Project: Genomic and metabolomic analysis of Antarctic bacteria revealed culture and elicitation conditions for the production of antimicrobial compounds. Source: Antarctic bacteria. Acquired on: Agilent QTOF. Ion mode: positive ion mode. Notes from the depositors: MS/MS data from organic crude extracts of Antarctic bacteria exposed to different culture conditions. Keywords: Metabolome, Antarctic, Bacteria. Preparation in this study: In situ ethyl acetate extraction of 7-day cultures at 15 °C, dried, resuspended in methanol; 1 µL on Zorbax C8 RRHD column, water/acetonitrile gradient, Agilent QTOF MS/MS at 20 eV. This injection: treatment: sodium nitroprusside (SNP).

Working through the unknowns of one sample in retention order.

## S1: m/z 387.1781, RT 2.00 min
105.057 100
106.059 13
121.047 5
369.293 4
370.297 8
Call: Ion formula probably C22H27O6+. A better scan would help confirm this. Some main peaks are unassigned, so the spectrum may be mixed.

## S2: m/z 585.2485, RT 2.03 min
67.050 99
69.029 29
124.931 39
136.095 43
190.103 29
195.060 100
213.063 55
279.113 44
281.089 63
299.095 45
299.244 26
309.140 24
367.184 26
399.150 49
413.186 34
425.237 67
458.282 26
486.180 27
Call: The ion is C26H42NaO13+. A better scan would help confirm this.

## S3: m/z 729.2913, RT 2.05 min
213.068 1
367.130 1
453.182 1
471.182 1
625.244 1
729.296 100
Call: Ion C32H50NaO17+, likely [M+Na]+ of C32H50O17; structure open. A better scan would help confirm this. (p = 0.93).
Annotated peaks: 453.182 C15H33O15+; 729.296 C32H50NaO17+ (precursor)
Chance of each structure for C32H50O17 [M+Na]+: CC(O)CC(=O)OC(C)CC(=O)OC(C)CC(=O)OC(C)CC(=O)OC(C)CC(=O)OC(C)CC(=O)OC(C)CC(=O)OC(C)CC(=O)O (in silico): 21%; not listed: 79%

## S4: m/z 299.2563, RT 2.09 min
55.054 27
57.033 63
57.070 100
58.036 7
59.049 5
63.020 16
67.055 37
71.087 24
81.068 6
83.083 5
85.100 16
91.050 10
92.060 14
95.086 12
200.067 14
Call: Likely the lipid MG 15:0 (C18H36O4, [M+H-H2O]+). (p = 0.70).
Annotated peaks: 55.054 C4H7+; 57.033 C3H5O+; 57.070 C4H9+; 59.049 C3H7O+; 67.055 C5H7+; 71.087 C5H11+; 85.100 C6H13+; 95.086 C7H11+

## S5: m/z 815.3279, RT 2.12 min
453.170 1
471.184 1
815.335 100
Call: [M+Na]+ of C36H56O19, probably CC(O)CC(=O)OC(C)CC(=O)OC(C)CC(=O)OC(C)CC(=O)OC(C)CC(=O)OC(C)CC(=O)OC(C)CC(=O)OC(C)CC(=O)OC(C)CC(=O)O. Class: Carboxylic acids and derivatives. A better scan would help confirm this. (p = 0.74).
Chance of each structure for C36H56O19 [M+Na]+: CC(O)CC(=O)OC(C)CC(=O)OC(C)CC(=O)OC(C)CC(=O)OC(C)CC(=O)OC(C)CC(=O)OC(C)CC(=O)OC(C)CC(=O)OC(C)CC(=O)O: 74%; not listed: 26%

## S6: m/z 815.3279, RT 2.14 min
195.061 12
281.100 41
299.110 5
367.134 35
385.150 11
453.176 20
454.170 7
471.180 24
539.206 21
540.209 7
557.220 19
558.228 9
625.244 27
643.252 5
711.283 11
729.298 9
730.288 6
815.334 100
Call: [M+Na]+ of C36H56O19, probably CC(O)CC(=O)OC(C)CC(=O)OC(C)CC(=O)OC(C)CC(=O)OC(C)CC(=O)OC(C)CC(=O)OC(C)CC(=O)OC(C)CC(=O)OC(C)CC(=O)O. (p = 0.76).
Annotated peaks: 195.061 C8H12NaO4+; 815.334 C36H56NaO19+ (precursor)
Chance of each structure for C36H56O19 [M+Na]+: CC(O)CC(=O)OC(C)CC(=O)OC(C)CC(=O)OC(C)CC(=O)OC(C)CC(=O)OC(C)CC(=O)OC(C)CC(=O)OC(C)CC(=O)OC(C)CC(=O)O: 76%; not listed: 24%

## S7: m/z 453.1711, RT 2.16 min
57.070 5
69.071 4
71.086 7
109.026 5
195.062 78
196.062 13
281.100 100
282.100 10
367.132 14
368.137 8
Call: [M+Na]+ of C20H30O10; best candidate, uncertain: CC1CC(=O)OC(C)CC(=O)OC(C)CC(=O)OC(C)CC(=O)OC(C)CC(=O)O1. (p = 0.50).
Annotated peaks: 57.070 C4H9+; 69.071 C5H9+; 71.086 C5H11+; 109.026 C4H6NaO2+; 195.062 C8H12NaO4+; 367.132 C16H24NaO8+ (loss of C4H6O2)
Chance of each structure for C20H30O10 [M+Na]+: CC1CC(=O)OC(C)CC(=O)OC(C)CC(=O)OC(C)CC(=O)OC(C)CC(=O)O1: 50%; CCC1OC(=O)C(CC)OC(=O)C(CC)OC(=O)C(CC)OC(=O)C(CC)OC1=O: 4%; not listed: 46%

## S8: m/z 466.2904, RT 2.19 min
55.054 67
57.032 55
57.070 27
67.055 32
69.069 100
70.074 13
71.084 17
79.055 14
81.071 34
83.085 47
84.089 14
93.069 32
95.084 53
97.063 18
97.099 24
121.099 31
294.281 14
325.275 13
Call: Likely the lipid LPE 17:1 (C22H44NO7P, [M+H]+). (p = 0.88).
Annotated peaks: 55.054 C4H7+; 57.032 C3H5O+; 57.070 C4H9+; 67.055 C5H7+; 69.069 C5H9+; 71.084 C5H11+; 79.055 C6H7+; 81.071 C6H9+; 83.085 C6H11+; 93.069 C7H9+; 95.084 C7H11+; 294.281 C19H36NO+ (loss of C3H9O6P); 325.275 C20H37O3+ (loss of C2H8NO4P)

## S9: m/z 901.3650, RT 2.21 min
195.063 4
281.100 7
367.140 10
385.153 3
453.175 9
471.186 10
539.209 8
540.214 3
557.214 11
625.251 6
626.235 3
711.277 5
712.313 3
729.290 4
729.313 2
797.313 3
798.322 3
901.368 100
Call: [M+Na]+ of C40H62O21, probably CC(O)CC(=O)OC(C)CC(=O)OC(C)CC(=O)OC(C)CC(=O)OC(C)CC(=O)OC(C)CC(=O)OC(C)CC(=O)OC(C)CC(=O)OC(C)CC(=O)OC(C)CC(=O)O. Class: Carboxylic acids and derivatives. (p = 0.73).
Annotated peaks: 367.140 C18H23O8+; 557.214 C24H38NaO13+; 901.368 C40H62NaO21+ (precursor)
Chance of each structure for C40H62O21 [M+Na]+: CC(O)CC(=O)OC(C)CC(=O)OC(C)CC(=O)OC(C)CC(=O)OC(C)CC(=O)OC(C)CC(=O)OC(C)CC(=O)OC(C)CC(=O)OC(C)CC(=O)OC(C)CC(=O)O: 73%; not listed: 27%

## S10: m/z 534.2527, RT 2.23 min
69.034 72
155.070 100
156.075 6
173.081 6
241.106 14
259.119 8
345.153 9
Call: [M+NH4]+ of C24H36O12; best candidate, uncertain: CC1CC(=O)OC(C)CC(=O)OC(C)CC(=O)OC(C)CC(=O)OC(C)CC(=O)OC(C)CC(=O)O1. (p = 0.53).
Annotated peaks: 69.034 C4H5O+; 155.070 C8H11O3+; 173.081 C8H13O4+; 241.106 C12H17O5+; 345.153 C16H25O8+ (loss of C8H15NO4)
Chance of each structure for C24H36O12 [M+NH4]+: CC1CC(=O)OC(C)CC(=O)OC(C)CC(=O)OC(C)CC(=O)OC(C)CC(=O)OC(C)CC(=O)O1: 53%; not listed: 47%

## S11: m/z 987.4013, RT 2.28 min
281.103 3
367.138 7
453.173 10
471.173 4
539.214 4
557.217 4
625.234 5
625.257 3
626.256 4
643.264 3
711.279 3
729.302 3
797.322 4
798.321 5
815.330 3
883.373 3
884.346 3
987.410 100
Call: Ion C44H68NaO23+, likely [M+Na]+ of C44H68O23; structure open. A better scan would help confirm this. (p = 0.89).
Annotated peaks: 281.103 C14H17O6+; 987.410 C44H68NaO23+ (precursor)
Chance of each structure for C44H68O23 [M+Na]+: CC(O)CC(=O)OC(C)CC(=O)OC(C)CC(=O)OC(C)CC(=O)OC(C)CC(=O)OC(C)CC(=O)OC(C)CC(=O)OC(C)CC(=O)OC(C)CC(=O)OC(C)CC(=O)OC(C)CC(=O)O (in silico): 16%; not listed: 84%

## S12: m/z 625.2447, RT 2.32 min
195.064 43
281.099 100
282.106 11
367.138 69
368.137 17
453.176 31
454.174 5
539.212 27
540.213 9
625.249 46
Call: [M+Na]+ of C28H42O14; best candidate, uncertain: CC1CC(=O)OC(C)CC(=O)OC(C)CC(=O)OC(C)CC(=O)OC(C)CC(=O)OC(C)CC(=O)OC(C)CC(=O)O1. (p = 0.59).
Annotated peaks: 453.176 C22H29O10+ (loss of C6H13NaO4); 625.249 C28H42NaO14+ (precursor)
Chance of each structure for C28H42O14 [M+Na]+: CC1CC(=O)OC(C)CC(=O)OC(C)CC(=O)OC(C)CC(=O)OC(C)CC(=O)OC(C)CC(=O)OC(C)CC(=O)O1: 59%; CCC1OC(=O)C(CC)OC(=O)C(CC)OC(=O)C(CC)OC(=O)C(CC)OC(=O)C(CC)OC(=O)C(CC)OC1=O: 6%; not listed: 35%

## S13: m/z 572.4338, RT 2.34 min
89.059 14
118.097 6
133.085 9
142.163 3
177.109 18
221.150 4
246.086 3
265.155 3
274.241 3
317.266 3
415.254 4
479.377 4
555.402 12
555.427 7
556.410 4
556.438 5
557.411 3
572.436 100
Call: The ion is C28H62NO10+. A better scan would help confirm this.

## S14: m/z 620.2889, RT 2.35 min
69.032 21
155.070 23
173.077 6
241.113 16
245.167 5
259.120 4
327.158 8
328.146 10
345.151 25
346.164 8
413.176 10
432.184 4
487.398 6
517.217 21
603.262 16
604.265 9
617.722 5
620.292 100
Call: Ion formula probably C28H46NO14+. A better scan would help confirm this. (p = 0.79).
Annotated peaks: 69.032 C4H5O+; 155.070 C8H11O3+; 327.158 C20H23O4+; 345.151 C16H25O8+; 413.176 C20H29O9+; 432.184 C19H30NO10+ (loss of C9H16O4); 603.262 C28H43O14+ (loss of NH3); 620.292 C28H46NO14+ (precursor)

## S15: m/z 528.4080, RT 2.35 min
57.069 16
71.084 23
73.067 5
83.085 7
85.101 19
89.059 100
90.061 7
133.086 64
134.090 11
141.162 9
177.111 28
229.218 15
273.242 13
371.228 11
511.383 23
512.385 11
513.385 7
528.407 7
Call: [M+NH4]+ of C26H54O9; a weak lead is CCCCCCCCCCOCCOCCOCCOCCOCCOCCOCCOCCO or something close to it. (p = 0.69).
Annotated peaks: 57.069 C4H9+; 71.084 C5H11+; 83.085 C6H11+; 85.101 C6H13+; 89.059 C4H9O2+; 133.086 C6H13O3+; 141.162 C10H21+; 177.111 C8H17O4+; 229.218 C14H29O2+; 273.242 C16H33O3+; 371.228 C16H35O9+ (loss of C10H23N); 511.383 C26H55O9+ (loss of NH3); 528.407 C26H58NO9+ (precursor)
Chance of each structure for C26H54O9 [M+NH4]+: CCCCCCCCCCOCCOCCOCCOCCOCCOCCOCCOCCO: 69%; not listed: 31%
